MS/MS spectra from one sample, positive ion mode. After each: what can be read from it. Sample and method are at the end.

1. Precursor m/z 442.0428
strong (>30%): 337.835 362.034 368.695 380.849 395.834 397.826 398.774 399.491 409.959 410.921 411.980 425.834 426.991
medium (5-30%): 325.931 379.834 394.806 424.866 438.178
Likely inorganic or metal-containing ion. Elutes at 4.1 min.

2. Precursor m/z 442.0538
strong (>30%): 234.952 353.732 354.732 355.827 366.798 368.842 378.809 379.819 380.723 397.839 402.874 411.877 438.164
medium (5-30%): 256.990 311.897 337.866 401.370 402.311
Likely inorganic or metal-containing ion. Elutes at 4.0 min.

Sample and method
Organism or sample type: Fungi
Mass spectrometer: amaZon X
Study design: Crude extracts of many fungal strains isolated from plant root endosphere were profiled by UPLC-ESI-MS/MS for chemotaxonomy. Each run is a different strain in pure culture.
Preparation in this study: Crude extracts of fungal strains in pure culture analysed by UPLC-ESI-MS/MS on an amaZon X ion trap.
Setting: root endosphere isolate
Method: UPLC-ESI-MS/MS, amaZon X
Material: crude extract of pure fungal culture
Data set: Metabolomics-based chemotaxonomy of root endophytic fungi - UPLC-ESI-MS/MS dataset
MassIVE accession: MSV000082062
